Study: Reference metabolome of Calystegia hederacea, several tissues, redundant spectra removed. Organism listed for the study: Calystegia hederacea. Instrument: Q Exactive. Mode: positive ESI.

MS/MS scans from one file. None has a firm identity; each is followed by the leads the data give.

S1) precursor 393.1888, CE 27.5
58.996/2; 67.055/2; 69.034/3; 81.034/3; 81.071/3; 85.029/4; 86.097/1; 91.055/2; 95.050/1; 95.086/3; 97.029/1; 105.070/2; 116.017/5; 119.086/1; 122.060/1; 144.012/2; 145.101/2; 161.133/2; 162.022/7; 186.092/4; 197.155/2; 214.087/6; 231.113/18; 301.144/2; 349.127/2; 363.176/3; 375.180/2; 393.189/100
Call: Mass differences fit H2O to 375.180. Fragments with one fitting formula: 161.133 C12H17+, 145.101 C11H13+, 122.060 C7H8NO+, 119.086 C9H11+, 105.070 C8H9+, 97.029 C5H5O2+, 95.086 C7H11+, 95.050 C6H7O+, 91.055 C7H7+, 86.097 C5H12N+, 85.029 C4H5O2+.

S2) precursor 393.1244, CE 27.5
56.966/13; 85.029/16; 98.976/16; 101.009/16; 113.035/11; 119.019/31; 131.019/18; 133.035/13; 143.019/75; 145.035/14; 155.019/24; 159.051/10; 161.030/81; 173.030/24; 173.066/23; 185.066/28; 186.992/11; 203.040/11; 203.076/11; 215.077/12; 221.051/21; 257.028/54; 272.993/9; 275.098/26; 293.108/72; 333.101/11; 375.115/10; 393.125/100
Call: Mass differences fit H2O to 375.115. Fragments with one fitting formula: 113.035 C4H5N2O2+, 85.029 C4H5O2+.

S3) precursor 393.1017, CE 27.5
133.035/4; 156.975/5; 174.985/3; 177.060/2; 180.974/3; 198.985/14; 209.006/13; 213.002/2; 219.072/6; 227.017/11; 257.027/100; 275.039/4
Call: Ranked ion formulas (unconfirmed): C14H18N4NaO8+ 0.11.

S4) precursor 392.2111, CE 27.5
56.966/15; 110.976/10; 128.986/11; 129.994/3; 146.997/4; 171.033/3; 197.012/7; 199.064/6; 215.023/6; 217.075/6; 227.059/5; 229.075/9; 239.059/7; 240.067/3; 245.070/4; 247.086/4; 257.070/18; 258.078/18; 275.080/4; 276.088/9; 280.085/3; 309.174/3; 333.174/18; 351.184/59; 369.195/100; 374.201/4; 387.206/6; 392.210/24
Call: Reads as calcium adduct ion (CaC17H37N2O3Cl+). (p = 0.60)

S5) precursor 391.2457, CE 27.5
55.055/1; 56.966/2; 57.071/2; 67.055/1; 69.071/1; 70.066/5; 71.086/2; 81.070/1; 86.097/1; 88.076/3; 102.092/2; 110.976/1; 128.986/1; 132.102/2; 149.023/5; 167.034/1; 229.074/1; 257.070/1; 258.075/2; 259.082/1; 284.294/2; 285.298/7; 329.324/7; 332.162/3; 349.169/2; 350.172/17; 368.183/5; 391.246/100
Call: Fragments with one fitting formula: 132.102 C6H14NO2+, 102.092 C5H12NO+, 88.076 C4H10NO+, 86.097 C5H12N+, 81.070 C6H9+, 69.071 C5H9+.

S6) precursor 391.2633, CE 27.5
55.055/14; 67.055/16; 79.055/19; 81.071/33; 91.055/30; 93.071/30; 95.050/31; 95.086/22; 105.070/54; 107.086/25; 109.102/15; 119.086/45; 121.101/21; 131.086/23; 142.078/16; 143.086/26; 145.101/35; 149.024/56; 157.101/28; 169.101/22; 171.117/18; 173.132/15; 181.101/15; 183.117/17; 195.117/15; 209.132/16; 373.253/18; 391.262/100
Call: Mass differences fit H2O to 373.253. Fragments with one fitting formula: 173.132 C13H17+, 171.117 C13H15+, 169.101 C13H13+, 157.101 C12H13+, 145.101 C11H13+, 143.086 C11H11+, 131.086 C10H11+, 121.101 C9H13+, 119.086 C9H11+, 109.102 C8H13+, 107.086 C8H11+, 105.070 C8H9+, 95.086 C7H11+, 95.050 C6H7O+, 93.071 C7H9+, 91.055 C7H7+, 81.071 C6H9+, 79.055 C6H7+. Possible markers: 91.055 (benzyl or tropylium). Ranked ion formulas (unconfirmed): C19H39N2O4S+ 0.11.

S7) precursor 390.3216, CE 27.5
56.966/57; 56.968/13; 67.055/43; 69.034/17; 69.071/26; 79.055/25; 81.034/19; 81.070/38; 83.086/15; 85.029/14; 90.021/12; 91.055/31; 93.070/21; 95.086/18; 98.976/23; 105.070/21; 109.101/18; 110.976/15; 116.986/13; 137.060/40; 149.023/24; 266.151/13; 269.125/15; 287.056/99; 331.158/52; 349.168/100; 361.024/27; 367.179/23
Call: Fragments with one fitting formula: 109.101 C8H13+, 105.070 C8H9+, 95.086 C7H11+, 93.070 C7H9+, 91.055 C7H7+, 85.029 C4H5O2+, 83.086 C6H11+, 81.070 C6H9+, 79.055 C6H7+, 69.071 C5H9+, 67.055 C5H7+. Possible markers: 91.055 (benzyl or tropylium).

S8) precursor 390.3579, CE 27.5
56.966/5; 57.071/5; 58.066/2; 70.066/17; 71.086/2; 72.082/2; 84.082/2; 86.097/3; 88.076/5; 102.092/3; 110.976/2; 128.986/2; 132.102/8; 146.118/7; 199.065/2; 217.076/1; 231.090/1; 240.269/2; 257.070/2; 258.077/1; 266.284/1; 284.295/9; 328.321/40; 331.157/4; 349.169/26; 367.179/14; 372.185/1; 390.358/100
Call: Likely CCCCCCCCCCCCCCN(CCOCCO)CCOCCO or a close isomer (C22H47NO4, [M+H]+). (p = 0.71).
Peak formulas, by exact mass: 390.358 = precursor; 328.321 = C20H42NO2+ loss of C2H6O2; 284.295 = C18H38NO+; 240.269 = C16H34N+; 146.118 = C7H16NO2+; 132.102 = C6H14NO2+; 102.092 = C5H12NO+; 88.076 = C4H10NO+; 86.097 = C5H12N+; 84.082 = C5H10N+; 72.082 = C4H10N+; 71.086 = C5H11+; 70.066 = C4H8N+; 58.066 = C3H8N+; 57.071 = C4H9+
Possible structures for C22H47NO4 [M+H]+ (probability): 0.71 CCCCCCCCCCCCCCN(CCOCCO)CCOCCO; 0.29 other

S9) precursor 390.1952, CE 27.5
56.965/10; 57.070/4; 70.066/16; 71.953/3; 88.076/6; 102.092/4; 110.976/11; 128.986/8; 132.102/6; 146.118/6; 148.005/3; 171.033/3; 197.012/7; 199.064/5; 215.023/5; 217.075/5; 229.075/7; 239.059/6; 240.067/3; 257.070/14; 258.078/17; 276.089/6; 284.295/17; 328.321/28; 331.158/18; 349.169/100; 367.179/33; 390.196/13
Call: Fragments with one fitting formula: 146.118 C7H16NO2+, 132.102 C6H14NO2+, 88.076 C4H10NO+.

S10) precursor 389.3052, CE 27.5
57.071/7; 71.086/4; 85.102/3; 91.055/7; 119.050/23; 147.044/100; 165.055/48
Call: Ion formula probably C25H41O3+. Class: Cinnamic acids and derivatives. (p = 0.85).
Peak formulas, by exact mass: 165.055 = C9H9O3+; 147.044 = C9H7O2+; 119.050 = C8H7O+; 91.055 = C7H7+; 71.086 = C5H11+; 57.071 = C4H9+

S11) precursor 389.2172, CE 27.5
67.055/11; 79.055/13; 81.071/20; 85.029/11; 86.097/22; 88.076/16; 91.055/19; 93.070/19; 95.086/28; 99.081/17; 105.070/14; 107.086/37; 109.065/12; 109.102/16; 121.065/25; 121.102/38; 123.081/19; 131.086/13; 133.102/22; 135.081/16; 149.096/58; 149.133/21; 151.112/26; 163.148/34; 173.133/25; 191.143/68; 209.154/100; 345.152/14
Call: Mass differences fit C6H12O6 to 209.154. Fragments with one fitting formula: 173.133 C13H17+, 163.148 C12H19+, 151.112 C10H15O+, 149.133 C11H17+, 149.096 C10H13O+, 135.081 C9H11O+, 133.102 C10H13+, 131.086 C10H11+, 123.081 C8H11O+, 121.102 C9H13+, 121.065 C8H9O+, 109.102 C8H13+, 109.065 C7H9O+, 107.086 C8H11+, 105.070 C8H9+, 99.081 C6H11O+, 95.086 C7H11+, 93.070 C7H9+, 91.055 C7H7+, 88.076 C4H10NO+, 86.097 C5H12N+, 85.029 C4H5O2+, 81.071 C6H9+, 79.055 C6H7+. Possible markers: 91.055 (benzyl or tropylium), 86.097 (leucine or isoleucine immonium).

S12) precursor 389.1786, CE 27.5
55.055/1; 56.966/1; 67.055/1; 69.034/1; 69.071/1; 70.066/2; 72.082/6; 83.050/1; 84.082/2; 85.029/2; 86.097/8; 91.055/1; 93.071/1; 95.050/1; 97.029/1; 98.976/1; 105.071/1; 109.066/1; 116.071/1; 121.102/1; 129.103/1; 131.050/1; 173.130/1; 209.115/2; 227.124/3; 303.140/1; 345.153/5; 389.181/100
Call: Mass differences fit C6H12O6 to 209.115. Fragments with one fitting formula: 129.103 C6H13N2O+, 121.102 C9H13+, 116.071 C5H10NO2+, 109.066 C7H9O+, 105.071 C8H9+, 97.029 C5H5O2+, 95.050 C6H7O+, 93.071 C7H9+, 86.097 C5H12N+, 85.029 C4H5O2+, 83.050 C5H7O+, 70.066 C4H8N+. Possible markers: 86.097 (leucine or isoleucine immonium), 70.066 (proline immonium).

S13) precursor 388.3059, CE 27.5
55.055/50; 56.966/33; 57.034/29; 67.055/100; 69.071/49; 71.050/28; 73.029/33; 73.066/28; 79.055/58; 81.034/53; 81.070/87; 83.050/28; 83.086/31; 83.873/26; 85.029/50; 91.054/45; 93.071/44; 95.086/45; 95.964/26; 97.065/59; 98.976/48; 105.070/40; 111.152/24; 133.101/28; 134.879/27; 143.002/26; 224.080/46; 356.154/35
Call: Ion formula probably C21H42NO5+. (p = 0.84).
Peak formulas, by exact mass: 133.101 = C10H13+; 105.070 = C8H9+; 97.065 = C6H9O+; 95.086 = C7H11+; 93.071 = C7H9+; 91.054 = C7H7+; 85.029 = C4H5O2+; 83.086 = C6H11+; 83.050 = C5H7O+; 81.070 = C6H9+; 81.034 = C5H5O+; 79.055 = C6H7+; 73.066 = C4H9O+; 73.029 = C3H5O2+; 71.050 = C4H7O+; 69.071 = C5H9+; 67.055 = C5H7+; 57.034 = C3H5O+; 55.055 = C4H7+

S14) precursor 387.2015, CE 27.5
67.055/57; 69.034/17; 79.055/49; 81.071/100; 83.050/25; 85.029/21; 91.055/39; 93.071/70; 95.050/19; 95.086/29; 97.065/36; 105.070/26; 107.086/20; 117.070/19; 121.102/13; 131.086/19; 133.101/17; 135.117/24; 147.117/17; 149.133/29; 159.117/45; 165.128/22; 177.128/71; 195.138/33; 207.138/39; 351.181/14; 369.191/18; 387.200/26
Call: Mass differences fit H2O to 369.191, 2 H2O to 351.181, C6H12O6 to 207.138. Fragments with one fitting formula: 165.128 C11H17O+, 159.117 C12H15+, 149.133 C11H17+, 147.117 C11H15+, 135.117 C10H15+, 133.101 C10H13+, 131.086 C10H11+, 121.102 C9H13+, 117.070 C9H9+, 107.086 C8H11+, 105.070 C8H9+, 97.065 C6H9O+, 95.086 C7H11+, 95.050 C6H7O+, 93.071 C7H9+, 91.055 C7H7+, 85.029 C4H5O2+, 83.050 C5H7O+, 81.071 C6H9+. Possible markers: 91.055 (benzyl or tropylium).

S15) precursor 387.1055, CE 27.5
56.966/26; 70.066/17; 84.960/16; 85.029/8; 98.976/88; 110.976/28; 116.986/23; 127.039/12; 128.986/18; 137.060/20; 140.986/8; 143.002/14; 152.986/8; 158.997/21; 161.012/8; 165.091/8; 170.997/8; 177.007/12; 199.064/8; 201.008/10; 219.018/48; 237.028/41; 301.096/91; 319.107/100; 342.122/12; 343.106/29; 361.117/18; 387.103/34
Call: Reads as calcium adduct ion (CaC12H24N2O8Na+). (p = 0.60)
